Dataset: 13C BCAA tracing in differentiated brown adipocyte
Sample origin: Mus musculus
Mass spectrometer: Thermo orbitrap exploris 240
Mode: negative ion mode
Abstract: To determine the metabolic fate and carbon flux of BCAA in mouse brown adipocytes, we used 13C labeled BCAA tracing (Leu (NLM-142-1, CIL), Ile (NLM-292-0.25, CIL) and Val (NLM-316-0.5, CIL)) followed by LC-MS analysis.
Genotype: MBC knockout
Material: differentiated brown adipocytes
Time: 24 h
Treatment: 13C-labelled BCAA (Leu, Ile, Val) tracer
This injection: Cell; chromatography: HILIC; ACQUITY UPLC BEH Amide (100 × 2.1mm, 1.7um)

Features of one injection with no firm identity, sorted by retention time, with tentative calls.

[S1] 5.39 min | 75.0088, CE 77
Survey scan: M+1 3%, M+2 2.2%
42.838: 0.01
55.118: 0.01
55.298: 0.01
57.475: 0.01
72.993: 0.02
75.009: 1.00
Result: Ion formula C2H3O3-; adduct and structure open. This scan alone may not settle the call.

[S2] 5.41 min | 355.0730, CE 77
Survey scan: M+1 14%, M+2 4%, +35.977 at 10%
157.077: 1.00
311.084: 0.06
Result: Likely formula C16H18N2O4S ([M+Na-2H]-, ion C16H16N2NaO4S-). This ion alone may not settle the call. Estimated probability 0.72.
Peaks: 157.077: C10H9N2- | 311.084: C15H16N2NaO2S- (loss of CO2)

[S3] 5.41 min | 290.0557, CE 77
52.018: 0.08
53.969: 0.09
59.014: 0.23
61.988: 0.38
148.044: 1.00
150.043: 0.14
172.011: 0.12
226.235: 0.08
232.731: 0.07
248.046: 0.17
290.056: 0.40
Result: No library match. No confident formula. Fragments with one fitting formula: 59.014 C2H3O2-. The spectrum may be mixed.

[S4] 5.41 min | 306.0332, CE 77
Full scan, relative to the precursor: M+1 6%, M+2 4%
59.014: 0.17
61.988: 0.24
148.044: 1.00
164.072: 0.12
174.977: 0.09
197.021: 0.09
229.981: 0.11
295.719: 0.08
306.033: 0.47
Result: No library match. Tentative formulas, best first: C7H18NO6P2S- 0.09. Fragments with one fitting formula: 59.014 C2H3O2-.

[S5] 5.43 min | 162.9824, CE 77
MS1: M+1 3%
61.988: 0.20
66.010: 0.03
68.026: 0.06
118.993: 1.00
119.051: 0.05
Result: Tentative composition C3F5O2-. Estimated probability 0.87.
Peaks: 118.993: C2F5- (loss of CO2)

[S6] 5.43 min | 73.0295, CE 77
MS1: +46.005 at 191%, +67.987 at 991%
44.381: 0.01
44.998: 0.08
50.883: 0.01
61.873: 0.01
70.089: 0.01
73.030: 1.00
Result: Ion formula C3H5O2-; adduct and structure open. Estimated probability 1.00.
Candidates, with the chance of each: propionate, CCC(=O)O as [M-H]-, p=10% | Hydroxyacetone, CC(=O)CO as [M-H]-, p=4% | Glycerol, OCC(O)CO as [M-H-H2O]-, p=3% | Methyl acetate, COC(C)=O as [M-H]-, p=3% | not listed, p=80%
Peaks: 44.998: CHO2- (loss of C2H4) | 73.030: precursor

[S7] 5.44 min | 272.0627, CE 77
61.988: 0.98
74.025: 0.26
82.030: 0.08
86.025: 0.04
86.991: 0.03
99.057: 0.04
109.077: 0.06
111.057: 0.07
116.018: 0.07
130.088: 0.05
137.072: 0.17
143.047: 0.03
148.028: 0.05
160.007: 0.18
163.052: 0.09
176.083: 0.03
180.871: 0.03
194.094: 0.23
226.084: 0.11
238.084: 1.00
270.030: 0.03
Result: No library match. No confident formula. Fragments with one fitting formula: 74.025 C2H4NO2-. Possible markers: 74.025 (glycinate). The spectrum may be mixed.

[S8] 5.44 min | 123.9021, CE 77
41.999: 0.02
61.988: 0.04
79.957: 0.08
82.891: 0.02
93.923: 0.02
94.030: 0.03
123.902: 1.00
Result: Reads as inorganic or metal-containing ion. This scan alone may not settle the call. Estimated probability 0.78.

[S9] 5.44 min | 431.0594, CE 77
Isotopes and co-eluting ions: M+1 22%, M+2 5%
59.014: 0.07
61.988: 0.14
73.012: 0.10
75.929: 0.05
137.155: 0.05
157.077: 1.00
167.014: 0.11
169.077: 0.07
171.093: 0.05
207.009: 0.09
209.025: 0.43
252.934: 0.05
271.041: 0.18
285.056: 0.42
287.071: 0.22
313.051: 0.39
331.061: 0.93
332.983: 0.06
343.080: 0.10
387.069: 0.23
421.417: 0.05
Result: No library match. No confident formula. Losses from the precursor: CO2 to 387.069. Fragments with one fitting formula: 171.093 C11H11N2-, 169.077 C11H9N2-, 157.077 C10H9N2-, 59.014 C2H3O2-.

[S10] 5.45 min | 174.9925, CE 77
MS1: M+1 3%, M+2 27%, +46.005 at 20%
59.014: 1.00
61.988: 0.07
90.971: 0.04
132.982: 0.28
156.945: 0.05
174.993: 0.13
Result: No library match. No confident formula. Losses from the precursor: C2H2O to 132.982. Fragments with one fitting formula: 59.014 C2H3O2-.

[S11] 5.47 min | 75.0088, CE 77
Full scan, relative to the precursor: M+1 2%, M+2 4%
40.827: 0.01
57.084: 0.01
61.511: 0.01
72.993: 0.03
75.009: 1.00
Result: Ion formula C2H3O3-; adduct and structure open. This scan alone may not settle the call.

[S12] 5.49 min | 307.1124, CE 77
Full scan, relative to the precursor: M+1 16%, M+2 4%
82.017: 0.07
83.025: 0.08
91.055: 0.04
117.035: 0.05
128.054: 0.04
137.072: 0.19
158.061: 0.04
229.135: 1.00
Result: Likely benzylpenilloic acid, CC1(C)SC(CNC(=O)Cc2ccccc2)NC1C(=O)O (C15H20N2O3S, [M-H]-). Likely class: Carboxylic acids and derivatives. Estimated probability 0.73.
Candidates for C15H20N2O3S [M-H]-, with the chance of each: benzylpenilloic acid, CC1(C)SC(CNC(=O)Cc2ccccc2)NC1C(=O)O, p=73% | not listed, p=27%
Peaks: 83.025: C3H3N2O- | 91.055: C7H7- (*Cc1ccccc1) | 117.035: C8H5O- (*C(=O)Cc1ccccc1) | 137.072: C7H9N2O- | 158.061: C10H8NO- | 229.135: C14H17N2O- (loss of CH2O2S)

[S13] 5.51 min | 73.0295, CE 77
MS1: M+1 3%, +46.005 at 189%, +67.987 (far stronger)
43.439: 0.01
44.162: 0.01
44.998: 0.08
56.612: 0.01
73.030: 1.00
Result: Ion formula C3H5O2-; adduct and structure open. This scan alone may not settle the call. Estimated probability 0.98.
Candidates, with the chance of each: propionate, CCC(=O)O as [M-H]-, p=9% | Hydroxyacetone, CC(=O)CO as [M-H]-, p=5% | Methyl acetate, COC(C)=O as [M-H]-, p=3% | Glycerol, OCC(O)CO as [M-H-H2O]-, p=3% | not listed, p=80%
Peaks: 44.998: CHO2- (loss of C2H4) | 73.030: precursor

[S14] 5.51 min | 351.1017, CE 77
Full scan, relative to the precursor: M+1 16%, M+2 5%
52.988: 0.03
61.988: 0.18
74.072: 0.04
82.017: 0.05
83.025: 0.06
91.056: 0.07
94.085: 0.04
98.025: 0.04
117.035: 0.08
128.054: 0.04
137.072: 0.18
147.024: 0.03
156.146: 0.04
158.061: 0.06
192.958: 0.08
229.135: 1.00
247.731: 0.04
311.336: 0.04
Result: Tentative composition C16H19N2O5S-. This ion alone may not settle the call. Estimated probability 0.65.
Peaks: 83.025: C3H3N2O- | 91.056: C7H7- | 98.025: C4H4NO2- | 117.035: C8H5O- | 137.072: C7H9N2O- | 158.061: C10H8NO- | 229.135: C14H17N2O-

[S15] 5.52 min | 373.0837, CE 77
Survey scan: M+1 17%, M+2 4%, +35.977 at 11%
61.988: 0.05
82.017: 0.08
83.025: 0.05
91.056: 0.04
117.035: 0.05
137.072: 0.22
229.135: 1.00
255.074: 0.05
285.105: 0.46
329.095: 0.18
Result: Likely formula C16H20N2O5S ([M+Na-2H]-, ion C16H18N2NaO5S-). This ion alone may not settle the call. Estimated probability 0.88.
Peaks: 83.025: C3H3N2O- | 117.035: C8H5O- | 137.072: C7H9N2O- | 229.135: C14H17N2O- | 255.074: C12H12N2NaO3- | 285.105: C14H18N2NaOS- (loss of C2O4) | 329.095: C15H18N2NaO3S- (loss of CO2)

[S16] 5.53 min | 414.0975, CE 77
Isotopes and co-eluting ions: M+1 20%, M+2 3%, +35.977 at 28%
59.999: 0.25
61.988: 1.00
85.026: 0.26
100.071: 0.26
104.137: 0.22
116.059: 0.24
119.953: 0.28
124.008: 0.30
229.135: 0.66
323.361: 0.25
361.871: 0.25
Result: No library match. Tentative formulas, best first: C16H20N3O8S- 0.44.
